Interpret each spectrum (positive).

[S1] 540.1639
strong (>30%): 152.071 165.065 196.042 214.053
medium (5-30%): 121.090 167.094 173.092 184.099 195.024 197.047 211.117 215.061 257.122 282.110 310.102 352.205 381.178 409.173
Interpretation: Tentative composition C23H30N3O10S+. This ion alone may not settle the call. Retention 153 s.
Peak assignments: m/z 381.178 C19H27NO7+•; m/z 282.110 C14H18O6+•; m/z 214.053 C9H12NO3S+; m/z 211.117 C8H19O6+; m/z 196.042 C9H10NO2S+; m/z 184.099 C12H12N2+•; m/z 173.092 C7H13N2O3+; m/z 167.094 C9H13NO2+•; m/z 165.065 C8H9N2O2+; m/z 152.071 C8H10NO2+

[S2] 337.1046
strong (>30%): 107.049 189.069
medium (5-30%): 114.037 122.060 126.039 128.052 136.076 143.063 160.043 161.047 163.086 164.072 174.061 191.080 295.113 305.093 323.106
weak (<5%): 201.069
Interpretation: Low-mass fragments fit 136.076 C8H10NO+, 122.060 C7H8NO+, 107.049 C7H7O+. Retention 80 s.

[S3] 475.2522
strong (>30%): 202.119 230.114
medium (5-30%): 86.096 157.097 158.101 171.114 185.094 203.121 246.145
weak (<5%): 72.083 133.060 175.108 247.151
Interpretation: Tentative composition C19H35N6O8+. Retention 150 s.
Peak assignments: m/z 246.145 C10H20N3O4+; m/z 230.114 C9H16N3O4+; m/z 202.119 C8H16N3O3+; m/z 157.097 C7H13N2O2+; m/z 86.096 C5H12N+

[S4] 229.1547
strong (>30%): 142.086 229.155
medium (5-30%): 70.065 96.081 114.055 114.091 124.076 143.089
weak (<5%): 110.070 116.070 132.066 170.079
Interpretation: [M]+ of C11H21N2O3; best candidate, uncertain: Tmap, CC(C(=O)N1CCCC1C(=O)[O-])[N+](C)(C)C. Retention 16 s.
Ranked candidates: Tmap, CC(C(=O)N1CCCC1C(=O)[O-])[N+](C)(C)C as [M]+ 0.67; C[N+](C)(C)CCC(=O)N1CCCC1C(=O)O as [M]+ (in silico) 0.03; not listed 0.30
Peak assignments: m/z 229.155 precursor; m/z 142.086 C7H12NO2+ (loss of C4H9NO); m/z 132.066 C5H10NO3+ (loss of C6H11N); m/z 124.076 C7H10NO+; m/z 114.091 C6H12NO+; m/z 114.055 C5H8NO2+; m/z 96.081 C6H10N+; m/z 70.065 C4H8N+

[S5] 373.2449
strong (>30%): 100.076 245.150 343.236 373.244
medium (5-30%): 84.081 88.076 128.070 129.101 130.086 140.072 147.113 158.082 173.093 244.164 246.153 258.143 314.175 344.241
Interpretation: Ion formula C17H33N4O5+; adduct and structure open. Retention 15 s.
Peak assignments: m/z 373.244 precursor; m/z 245.150 C11H21N2O4+; m/z 173.093 C7H13N2O3+; m/z 158.082 C7H12NO3+; m/z 147.113 C6H15N2O2+; m/z 130.086 C6H12NO2+; m/z 129.101 C6H13N2O+; m/z 128.070 C6H10NO2+; m/z 100.076 C5H10NO+; m/z 88.076 C4H10NO+; m/z 84.081 C5H10N+

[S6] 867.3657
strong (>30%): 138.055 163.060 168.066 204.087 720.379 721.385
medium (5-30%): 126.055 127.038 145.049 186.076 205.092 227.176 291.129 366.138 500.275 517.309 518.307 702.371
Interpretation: Low-mass fragments fit 168.066 C8H10NO3+, 138.055 C7H8NO2+, 126.055 C6H8NO2+. Retention 150 s.

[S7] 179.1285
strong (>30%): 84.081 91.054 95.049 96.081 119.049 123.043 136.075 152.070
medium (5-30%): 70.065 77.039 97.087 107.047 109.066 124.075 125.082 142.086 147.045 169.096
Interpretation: Tentative composition C9H15N4+. This spectrum alone may not be enough to confirm it. Retention 16 s.
Peak assignments: m/z 136.075 C6H8N4+•; m/z 125.082 C5H9N4+ (loss of C4H6); m/z 124.075 C5H8N4+•; m/z 107.047 C5H5N3+•; m/z 96.081 C6H10N+ (loss of C3H5N3); m/z 91.054 C7H7+ (loss of C2H8N4); m/z 84.081 C5H10N+ (loss of C4H5N3); m/z 77.039 C6H5+; m/z 70.065 C4H8N+

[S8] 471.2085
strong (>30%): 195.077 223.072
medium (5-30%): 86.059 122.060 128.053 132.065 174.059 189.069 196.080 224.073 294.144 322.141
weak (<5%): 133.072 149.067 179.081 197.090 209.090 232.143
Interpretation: Low-mass fragments fit 132.065 C5H10NO3+, 122.060 C7H8NO+, 86.059 C4H8NO+. Retention 45 s.

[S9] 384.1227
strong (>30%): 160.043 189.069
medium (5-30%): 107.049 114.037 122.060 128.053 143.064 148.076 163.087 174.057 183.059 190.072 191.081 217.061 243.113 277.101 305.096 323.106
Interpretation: Tentatively amoxicilloic acid, CC1(C)SC(C(NC(=O)C(N)c2ccc(O)cc2)C(=O)O)NC1C(=O)O or a related isomer (C16H21N3O6S, [M+H]+). Retention 33 s.
Ranked candidates for C16H21N3O6S [M+H]+: amoxicilloic acid, CC1(C)SC(C(NC(=O)C(N)c2ccc(O)cc2)C(=O)O)NC1C(=O)O 0.59; not listed 0.41
Peak assignments: m/z 323.106 C15H19N2O4S+ (loss of CH3NO2); m/z 305.096 C15H17N2O3S+ (loss of CH5NO3); m/z 277.101 C14H17N2O2S+; m/z 243.113 C14H15N2O2+; m/z 217.061 C11H9N2O3+; m/z 191.081 C10H11N2O2+; m/z 183.059 C8H11N2OS+; m/z 163.087 C9H11N2O+; m/z 160.043 C6H10NO2S+; m/z 148.076 C9H10NO+; m/z 143.064 C6H11N2S+; m/z 128.053 C6H10NS+; m/z 122.060 C7H8NO+; m/z 114.037 C5H8NS+; m/z 107.049 C7H7O+

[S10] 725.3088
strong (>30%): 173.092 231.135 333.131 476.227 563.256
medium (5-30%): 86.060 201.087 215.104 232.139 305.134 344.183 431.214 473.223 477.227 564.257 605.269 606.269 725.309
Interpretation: Tentative composition C29H49N4O17+. Retention 32 s.
Peak assignments: m/z 725.309 precursor; m/z 563.256 C23H39N4O12+; m/z 476.227 C22H36O11+•; m/z 333.131 C13H21N2O8+; m/z 305.134 C12H21N2O7+; m/z 231.135 C10H19N2O4+; m/z 215.104 C9H15N2O4+; m/z 201.087 C8H13N2O4+; m/z 173.092 C7H13N2O3+; m/z 86.060 C4H8NO+

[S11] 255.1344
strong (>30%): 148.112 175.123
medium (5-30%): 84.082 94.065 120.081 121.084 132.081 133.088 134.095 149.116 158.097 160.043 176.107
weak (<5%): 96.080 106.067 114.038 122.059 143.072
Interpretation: Likely formula C12H18N2O4 ([M+H]+, ion C12H19N2O4+). Retention 66 s.
Ranked candidates for C12H18N2O4 [M+H]+: pyrraline, NC(CCCCn1c(C=O)ccc1CO)C(=O)O 0.30; not listed 0.70
Peak assignments: m/z 176.107 C11H14NO+ (loss of CH5NO3); m/z 175.123 C11H15N2+ (loss of CH4O4); m/z 158.097 C11H12N+ (loss of CH7NO4); m/z 148.112 C10H14N+; m/z 132.081 C9H10N+; m/z 122.059 C7H8NO+; m/z 120.081 C8H10N+; m/z 96.080 C6H10N+; m/z 94.065 C6H8N+; m/z 84.082 C5H10N+

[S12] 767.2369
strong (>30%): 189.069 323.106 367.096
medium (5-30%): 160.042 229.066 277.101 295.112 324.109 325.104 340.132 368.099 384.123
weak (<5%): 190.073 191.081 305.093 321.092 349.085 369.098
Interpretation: Tentative composition C32H43N6O12S2+. Retention 34 s.
Ranked candidates for C16H21N3O6S [2M+H]+: amoxicilloic acid, CC1(C)SC(C(NC(=O)C(N)c2ccc(O)cc2)C(=O)O)NC1C(=O)O 0.30; CC(C)(S)C(N=CC(NC(=O)C(N)c1ccc(O)cc1)C(=O)O)C(=O)O 0.06; not listed 0.64
Peak assignments: m/z 229.066 C5H13N2O8+; m/z 160.042 C6H10NO2S+

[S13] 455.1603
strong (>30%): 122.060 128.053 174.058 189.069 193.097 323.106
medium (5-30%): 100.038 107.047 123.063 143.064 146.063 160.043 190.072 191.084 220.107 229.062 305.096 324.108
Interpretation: Likely formula C19H26N4O7S ([M+H]+, ion C19H27N4O7S+). Retention 61 s.
Ranked candidates for C19H26N4O7S [M+H]+: CC(N)C(=O)NC(C(=O)NC(C(=O)O)C1NC(C(=O)O)C(C)(C)S1)c1ccc(O)cc1 (in silico) 0.10; not listed 0.90
Peak assignments: m/z 323.106 C15H19N2O4S+; m/z 305.096 C15H17N2O3S+; m/z 220.107 C11H14N3O2+; m/z 193.097 C10H13N2O2+; m/z 191.084 C7H15N2O2S+; m/z 174.058 C7H12NO2S+; m/z 160.043 C6H10NO2S+; m/z 146.063 C6H12NOS+; m/z 143.064 C6H11N2S+; m/z 128.053 C6H10NS+; m/z 122.060 C7H8NO+

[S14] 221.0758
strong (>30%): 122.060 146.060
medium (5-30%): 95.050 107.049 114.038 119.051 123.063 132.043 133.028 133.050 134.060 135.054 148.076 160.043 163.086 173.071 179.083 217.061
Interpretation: Low-mass fragments fit 122.060 C7H8NO+, 107.049 C7H7O+. Retention 41 s.

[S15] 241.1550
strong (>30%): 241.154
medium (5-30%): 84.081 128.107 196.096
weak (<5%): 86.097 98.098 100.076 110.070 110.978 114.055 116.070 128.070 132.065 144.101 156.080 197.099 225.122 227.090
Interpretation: Tentative composition C12H21N2O3+. Retention 26 s.
Peak assignments: m/z 241.154 precursor; m/z 196.096 C10H14NO3+ (loss of C2H7N); m/z 156.080 C11H10N+ (loss of CH11NO3); m/z 144.101 C7H14NO2+ (loss of C5H7NO); m/z 132.065 C5H10NO3+; m/z 128.107 C7H14NO+; m/z 128.070 C6H10NO2+; m/z 116.070 C5H10NO2+; m/z 114.055 C5H8NO2+; m/z 100.076 C5H10NO+; m/z 86.097 C5H12N+; m/z 84.081 C5H10N+

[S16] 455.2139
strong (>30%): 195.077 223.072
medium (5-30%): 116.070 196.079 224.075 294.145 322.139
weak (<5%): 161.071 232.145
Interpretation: Ranked ion formulas (unconfirmed): C20H31N4O8+ (score 0.22, explains 86%). Low-mass fragments fit 116.070 C5H10NO2+. Retention 155 s.

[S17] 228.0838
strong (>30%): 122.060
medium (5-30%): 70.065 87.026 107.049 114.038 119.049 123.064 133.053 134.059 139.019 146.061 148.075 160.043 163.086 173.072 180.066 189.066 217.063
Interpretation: Low-mass fragments fit 70.065 C4H8N+. Retention 64 s.

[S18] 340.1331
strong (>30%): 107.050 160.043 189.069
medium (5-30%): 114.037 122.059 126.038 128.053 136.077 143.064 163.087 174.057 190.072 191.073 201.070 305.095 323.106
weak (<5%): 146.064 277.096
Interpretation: [M+H]+ of C15H21N3O4S; best candidate, uncertain: CC1(C)SC(CNC(=O)C(N)c2ccc(O)cc2)NC1C(=O)O. Retention 79 s.
Ranked candidates for C15H21N3O4S [M+H]+: CC1(C)SC(CNC(=O)C(N)c2ccc(O)cc2)NC1C(=O)O 0.63; not listed 0.37
Peak assignments: m/z 323.106 C15H19N2O4S+ (loss of NH3); m/z 305.095 C15H17N2O3S+ (loss of H2O + NH3); m/z 201.070 C8H13N2O2S+; m/z 189.069 C7H13N2O2S+; m/z 174.057 C7H12NO2S+; m/z 163.087 C9H11N2O+; m/z 160.043 C6H10NO2S+; m/z 143.064 C6H11N2S+; m/z 128.053 C6H10NS+; m/z 126.038 C6H8NS+; m/z 122.059 C7H8NO+; m/z 114.037 C5H8NS+; m/z 107.050 C7H7O+

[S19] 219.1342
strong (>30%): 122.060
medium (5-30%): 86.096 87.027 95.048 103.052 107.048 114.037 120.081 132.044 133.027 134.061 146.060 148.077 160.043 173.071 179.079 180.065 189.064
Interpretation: Ion formula C9H19N2O4+; adduct and structure open. A better scan would help confirm this. Retention 41 s.

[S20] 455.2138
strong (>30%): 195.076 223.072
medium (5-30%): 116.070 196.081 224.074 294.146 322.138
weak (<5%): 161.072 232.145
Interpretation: Tentative composition C20H31N4O8+. This spectrum alone may not be enough to confirm it. Retention 132 s.
Peak assignments: m/z 294.146 C14H20N3O4+; m/z 223.072 C10H11N2O4+; m/z 195.076 C9H11N2O3+; m/z 161.072 C9H9N2O+; m/z 116.070 C5H10NO2+

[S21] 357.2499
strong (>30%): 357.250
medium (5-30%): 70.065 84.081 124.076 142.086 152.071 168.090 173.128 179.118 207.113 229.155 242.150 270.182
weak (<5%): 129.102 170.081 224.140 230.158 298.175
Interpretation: Tentative composition C17H33N4O4+. This spectrum alone may not be enough to confirm it. Retention 14 s.
Peak assignments: m/z 357.250 precursor; m/z 298.175 C14H24N3O4+ (loss of C3H9N); m/z 270.182 C13H24N3O3+ (loss of C4H9NO); m/z 242.150 C11H20N3O3+; m/z 229.155 C11H21N2O3+; m/z 224.140 C11H18N3O2+; m/z 179.118 C10H15N2O+; m/z 173.128 C8H17N2O2+; m/z 170.081 C8H12NO3+; m/z 168.090 C8H12N2O2+•; m/z 152.071 C8H10NO2+; m/z 142.086 C7H12NO2+; m/z 129.102 C6H13N2O+; m/z 124.076 C7H10NO+; m/z 84.081 C5H10N+; m/z 70.065 C4H8N+

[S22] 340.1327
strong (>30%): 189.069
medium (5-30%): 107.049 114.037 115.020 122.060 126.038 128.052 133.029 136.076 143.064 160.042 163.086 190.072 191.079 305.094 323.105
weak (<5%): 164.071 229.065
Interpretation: [M+H]+ of C15H21N3O4S; best candidate, uncertain: CC1(C)SC(CNC(=O)C(N)c2ccc(O)cc2)NC1C(=O)O. Retention 34 s.
Ranked candidates for C15H21N3O4S [M+H]+: CC1(C)SC(CNC(=O)C(N)c2ccc(O)cc2)NC1C(=O)O 0.62; not listed 0.38
Peak assignments: m/z 229.065 C9H13N2O3S+; m/z 189.069 C7H13N2O2S+; m/z 164.071 C9H10NO2+; m/z 163.086 C9H11N2O+; m/z 160.042 C6H10NO2S+; m/z 143.064 C6H11N2S+; m/z 136.076 C8H10NO+; m/z 133.029 C8H5O2+; m/z 128.052 C6H10NS+; m/z 126.038 C6H8NS+; m/z 122.060 C7H8NO+; m/z 115.020 C5H7OS+; m/z 114.037 C5H8NS+; m/z 107.049 C7H7O+

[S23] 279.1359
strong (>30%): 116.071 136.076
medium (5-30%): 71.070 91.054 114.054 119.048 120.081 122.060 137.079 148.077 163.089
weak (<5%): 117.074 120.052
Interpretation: Low-mass fragments fit 136.076 C8H10NO+, 116.071 C5H10NO2+, 91.054 C7H7+. Retention 63 s.

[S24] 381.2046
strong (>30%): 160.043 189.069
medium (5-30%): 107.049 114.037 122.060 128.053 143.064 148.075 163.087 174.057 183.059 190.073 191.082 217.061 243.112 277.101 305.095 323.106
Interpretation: Low-mass fragments fit 122.060 C7H8NO+, 107.049 C7H7O+. Retention 33 s.

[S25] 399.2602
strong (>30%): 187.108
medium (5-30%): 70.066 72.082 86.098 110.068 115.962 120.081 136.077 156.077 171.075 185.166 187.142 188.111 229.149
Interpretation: Likely formula C19H34N4O5 ([M+H]+, ion C19H35N4O5+). A better scan would help confirm this. Retention 153 s.
Ranked candidates for C19H34N4O5 [M+H]+: CC(C)CC(N)C(=O)NC(C(=O)N1CCCC1C(=O)NC(C)C(=O)O)C(C)C (in silico) 0.05; CCC(C)C(N)C(=O)NC(C(=O)N1CCCC1C(=O)NC(C)C(=O)O)C(C)C (in silico) 0.04; CCC(C)C(NC(=O)C(N)C(C)C)C(=O)N1CCCC1C(=O)NC(C)C(=O)O (in silico) 0.03; not listed 0.88
Peak assignments: m/z 187.108 C8H15N2O3+; m/z 171.075 C7H11N2O3+; m/z 156.077 C6H10N3O2+; m/z 120.081 C8H10N+; m/z 72.082 C4H10N+; m/z 70.066 C4H8N+

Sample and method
Organism: Acinonyx jubatus
Acquired on: maXis
Study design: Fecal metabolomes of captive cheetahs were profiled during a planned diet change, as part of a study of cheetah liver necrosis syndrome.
Method: C18 UHPLC, maXis Q-TOF, positive mode
Extract: 50% methanol
Material: feces
Treatment: beef-only diet
Study: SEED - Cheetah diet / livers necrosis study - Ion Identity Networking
